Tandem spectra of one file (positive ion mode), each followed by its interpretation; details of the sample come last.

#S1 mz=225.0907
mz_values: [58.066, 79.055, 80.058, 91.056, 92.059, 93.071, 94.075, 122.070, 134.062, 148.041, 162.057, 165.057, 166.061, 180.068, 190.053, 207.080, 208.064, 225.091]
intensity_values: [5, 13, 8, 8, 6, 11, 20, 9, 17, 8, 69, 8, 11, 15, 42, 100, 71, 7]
annotation: ["C3H8N+", null, null, null, null, null, null, null, null, null, null, null, null, "C6H14NO3S+", "C7H12NO3S+", "C7H15N2O3S+", "C7H14NO4S+", "precursor"]
ID: Ion formula probably C7H17N2O4S+. This ion alone may not settle the call. Retention 3.5 min.

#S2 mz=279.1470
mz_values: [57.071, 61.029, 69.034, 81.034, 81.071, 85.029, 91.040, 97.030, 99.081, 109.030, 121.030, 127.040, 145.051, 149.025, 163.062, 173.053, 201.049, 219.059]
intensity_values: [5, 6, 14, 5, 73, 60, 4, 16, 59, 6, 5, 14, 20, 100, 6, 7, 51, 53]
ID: Low-mass fragments fit 99.081 C6H11O+, 85.029 C4H5O2+, 81.071 C6H9+, 69.034 C4H5O+, 61.029 C2H5O2+. Formula: undetermined. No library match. Retention 3.3 min.

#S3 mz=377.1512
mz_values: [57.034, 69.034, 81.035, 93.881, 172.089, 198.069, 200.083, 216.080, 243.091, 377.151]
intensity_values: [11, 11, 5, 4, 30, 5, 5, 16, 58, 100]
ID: Low-mass fragments fit 69.034 C4H5O+, 57.034 C3H5O+. Formula: undetermined. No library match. Retention 3.8 min.

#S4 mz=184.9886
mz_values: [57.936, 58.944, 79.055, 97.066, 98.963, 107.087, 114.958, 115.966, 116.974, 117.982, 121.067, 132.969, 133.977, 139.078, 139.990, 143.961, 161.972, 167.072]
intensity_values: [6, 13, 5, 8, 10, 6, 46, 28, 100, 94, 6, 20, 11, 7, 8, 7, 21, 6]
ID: Likely inorganic or metal-containing ion. Retention 3.5 min.

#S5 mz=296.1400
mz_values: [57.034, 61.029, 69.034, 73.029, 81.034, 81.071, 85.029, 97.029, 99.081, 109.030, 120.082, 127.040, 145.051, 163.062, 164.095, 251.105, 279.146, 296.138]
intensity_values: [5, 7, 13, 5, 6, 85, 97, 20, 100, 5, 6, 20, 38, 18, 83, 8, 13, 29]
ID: Tentative formulas, best first: C17H18N3O2+ 0.88. Top candidate: [M+H]+ of C17H17N3O2. Under C17H18N3O2+: main product ions: 99.081 C6H11O+, 97.029 C5H5O2+, 85.029 C4H5O2+, 81.071 C6H9+, 81.034 C5H5O+, 73.029 C3H5O2+, 69.034 C4H5O+, 61.029 C2H5O2+, 57.034 C3H5O+. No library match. Retention 3.3 min.

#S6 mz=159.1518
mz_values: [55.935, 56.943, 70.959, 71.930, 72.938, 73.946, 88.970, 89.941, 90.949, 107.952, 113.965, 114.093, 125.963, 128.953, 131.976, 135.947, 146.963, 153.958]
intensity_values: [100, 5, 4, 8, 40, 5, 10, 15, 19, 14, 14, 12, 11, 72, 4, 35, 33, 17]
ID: Likely inorganic or metal-containing ion. Retention 3.4 min.

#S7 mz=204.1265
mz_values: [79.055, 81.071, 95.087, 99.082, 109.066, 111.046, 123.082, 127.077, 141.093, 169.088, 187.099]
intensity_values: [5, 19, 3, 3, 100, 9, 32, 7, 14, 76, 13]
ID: Neutral losses: NH3 to 187.099, H2O + NH3 to 169.088. Low-mass fragments fit 81.071 C6H9+. Formula: undetermined. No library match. Retention 3.5 min.

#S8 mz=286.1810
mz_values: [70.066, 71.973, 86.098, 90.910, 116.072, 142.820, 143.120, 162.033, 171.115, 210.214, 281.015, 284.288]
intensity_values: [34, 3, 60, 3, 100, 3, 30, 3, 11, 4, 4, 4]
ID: Ion formula probably C18H24NO2+. This spectrum alone may not be enough to confirm it. Some main peaks are unassigned, so the spectrum may be mixed. Retention 3.6 min.

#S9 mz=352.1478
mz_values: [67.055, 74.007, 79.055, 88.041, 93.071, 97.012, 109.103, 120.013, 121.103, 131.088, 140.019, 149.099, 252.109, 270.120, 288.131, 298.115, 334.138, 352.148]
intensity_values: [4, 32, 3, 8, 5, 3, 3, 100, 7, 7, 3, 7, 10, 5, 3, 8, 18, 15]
annotation: [null, null, null, null, "C4H10FO+", null, null, null, "C6H14FO+", "C7H12FO+", null, null, null, null, null, "C17H14F2N3+", "C17H18F2N3O2+", "precursor"]
ID: Ion formula probably C17H20F2N3O3+. A better scan would help confirm this. Retention 3.8 min.

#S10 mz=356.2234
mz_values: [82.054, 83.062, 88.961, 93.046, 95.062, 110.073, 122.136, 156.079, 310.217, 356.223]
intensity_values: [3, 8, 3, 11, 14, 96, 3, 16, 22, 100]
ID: Neutral losses: CH2O2 to 310.217. Tentative formulas, best first: C22H30NO3+ 0.71. Top candidate: [M+H]+ of C22H29NO3. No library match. Retention 3.5 min.

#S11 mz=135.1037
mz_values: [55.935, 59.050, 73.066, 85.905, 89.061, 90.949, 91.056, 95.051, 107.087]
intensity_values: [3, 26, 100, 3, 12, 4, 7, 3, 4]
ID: Neutral losses: C2H6O to 89.061. Low-mass fragments fit 73.066 C4H9O+, 59.050 C3H7O+. Formula: undetermined. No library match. Retention 3.3 min.

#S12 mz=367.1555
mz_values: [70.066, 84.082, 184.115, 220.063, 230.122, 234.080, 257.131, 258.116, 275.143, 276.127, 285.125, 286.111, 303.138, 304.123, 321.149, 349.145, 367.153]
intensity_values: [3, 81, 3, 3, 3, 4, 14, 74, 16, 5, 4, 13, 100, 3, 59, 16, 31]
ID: Neutral losses: H2O to 349.145, CH2O2 to 321.149, CH2O2 + H2O to 303.138. Formula: undetermined. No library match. Retention 3.6 min.

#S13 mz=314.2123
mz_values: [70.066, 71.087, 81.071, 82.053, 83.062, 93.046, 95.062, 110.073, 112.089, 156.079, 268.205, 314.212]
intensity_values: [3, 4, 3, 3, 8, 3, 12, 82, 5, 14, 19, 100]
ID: Neutral losses: CH2O2 to 268.205. Tentative formulas, best first: C20H28NO2+ 0.91. Top candidate: [M+H]+ of C20H27NO2. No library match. Retention 3.5 min.

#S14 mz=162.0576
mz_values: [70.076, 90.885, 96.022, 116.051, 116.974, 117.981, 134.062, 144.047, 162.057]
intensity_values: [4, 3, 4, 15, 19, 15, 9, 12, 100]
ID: Ion formula probably C6H12NO2S+. A better scan would help confirm this. Retention 3.6 min.

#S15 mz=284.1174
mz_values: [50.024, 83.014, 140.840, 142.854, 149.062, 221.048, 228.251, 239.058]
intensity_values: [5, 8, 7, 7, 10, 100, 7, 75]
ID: Neutral losses: C2H7N to 239.058. Low-mass fragments fit 83.014 C4H3O2+. Formula: undetermined. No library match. Retention 3.8 min.

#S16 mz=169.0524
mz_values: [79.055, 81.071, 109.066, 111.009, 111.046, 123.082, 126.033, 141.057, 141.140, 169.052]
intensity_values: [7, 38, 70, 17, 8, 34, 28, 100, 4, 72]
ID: Neutral losses: CO to 141.057. Low-mass fragments fit 79.055 C6H7+. Formula: undetermined. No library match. Retention 3.6 min.

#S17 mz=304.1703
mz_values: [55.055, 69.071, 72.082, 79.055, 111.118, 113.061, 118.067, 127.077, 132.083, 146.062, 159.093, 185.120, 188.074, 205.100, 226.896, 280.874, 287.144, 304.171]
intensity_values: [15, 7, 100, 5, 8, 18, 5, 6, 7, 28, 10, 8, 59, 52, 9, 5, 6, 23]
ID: Low-mass fragments fit 69.071 C5H9+, 55.055 C4H7+. Formula: undetermined. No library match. Retention 3.8 min.

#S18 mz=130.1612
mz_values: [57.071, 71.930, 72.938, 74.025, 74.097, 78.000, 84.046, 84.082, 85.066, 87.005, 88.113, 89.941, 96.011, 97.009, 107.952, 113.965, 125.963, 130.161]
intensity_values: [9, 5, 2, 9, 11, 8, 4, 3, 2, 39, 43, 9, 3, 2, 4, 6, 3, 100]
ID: Neutral losses: C3H6 to 88.113, C4H8 to 74.097. Low-mass fragments fit 74.097 C4H12N+. Formula: undetermined. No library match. Retention 3.4 min.

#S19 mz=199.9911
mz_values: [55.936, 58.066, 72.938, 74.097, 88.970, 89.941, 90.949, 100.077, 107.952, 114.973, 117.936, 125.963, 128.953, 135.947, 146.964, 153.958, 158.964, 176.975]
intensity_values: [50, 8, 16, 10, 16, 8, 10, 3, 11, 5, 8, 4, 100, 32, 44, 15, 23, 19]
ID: Likely inorganic or metal-containing ion. Retention 3.5 min.

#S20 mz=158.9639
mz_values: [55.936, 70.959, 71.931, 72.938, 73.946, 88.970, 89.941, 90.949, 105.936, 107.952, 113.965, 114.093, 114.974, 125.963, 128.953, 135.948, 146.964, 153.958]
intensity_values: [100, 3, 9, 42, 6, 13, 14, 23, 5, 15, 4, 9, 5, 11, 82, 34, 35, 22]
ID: Likely inorganic or metal-containing ion. Retention 3.5 min.

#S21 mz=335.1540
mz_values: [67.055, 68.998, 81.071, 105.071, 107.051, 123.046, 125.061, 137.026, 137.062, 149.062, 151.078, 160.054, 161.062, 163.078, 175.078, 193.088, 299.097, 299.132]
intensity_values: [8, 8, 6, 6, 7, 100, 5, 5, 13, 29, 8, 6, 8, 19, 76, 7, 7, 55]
annotation: ["C5H7+", null, null, null, null, null, null, null, null, null, "C6H15O2S+", "C5H10N3OS+", null, null, "C8H15O2S+", null, null, "C16H19N4S+"]
ID: Ion formula probably C16H23N4O2S+. This spectrum alone may not be enough to confirm it. Retention 3.7 min.

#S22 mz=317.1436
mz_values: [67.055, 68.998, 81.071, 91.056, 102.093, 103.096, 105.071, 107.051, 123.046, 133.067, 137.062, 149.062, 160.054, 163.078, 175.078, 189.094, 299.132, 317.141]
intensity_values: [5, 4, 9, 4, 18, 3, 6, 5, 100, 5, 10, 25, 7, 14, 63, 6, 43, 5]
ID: Neutral losses: H2O to 299.132. Low-mass fragments fit 81.071 C6H9+. Tentative formulas, best first: C16H21N4OS+ 0.26. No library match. Retention 3.7 min.

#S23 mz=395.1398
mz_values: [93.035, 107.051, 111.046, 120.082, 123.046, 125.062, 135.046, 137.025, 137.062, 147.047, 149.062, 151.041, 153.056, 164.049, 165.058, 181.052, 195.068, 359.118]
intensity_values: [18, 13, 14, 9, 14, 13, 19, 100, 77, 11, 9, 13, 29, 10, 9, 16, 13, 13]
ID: Neutral losses: 2 H2O to 359.118. Tentative formulas, best first: C22H20FN2O4+ 0.10. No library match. Retention 3.3 min.

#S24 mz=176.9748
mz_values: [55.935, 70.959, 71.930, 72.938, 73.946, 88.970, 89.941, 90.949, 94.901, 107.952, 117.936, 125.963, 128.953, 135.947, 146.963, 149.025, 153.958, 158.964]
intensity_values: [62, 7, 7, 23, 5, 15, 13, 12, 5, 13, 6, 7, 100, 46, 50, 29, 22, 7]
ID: Likely inorganic or metal-containing ion. Retention 3.4 min.

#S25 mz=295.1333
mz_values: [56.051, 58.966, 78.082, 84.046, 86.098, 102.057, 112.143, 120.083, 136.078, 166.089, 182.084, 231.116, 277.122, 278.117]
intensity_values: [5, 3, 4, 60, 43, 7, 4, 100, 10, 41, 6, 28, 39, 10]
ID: Neutral losses: H2O to 277.122, CH2O2 + H2O to 231.116. Formula: undetermined. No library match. Retention 3.3 min.

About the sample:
Species: Mus musculus
Instrument: Q Exactive
Title: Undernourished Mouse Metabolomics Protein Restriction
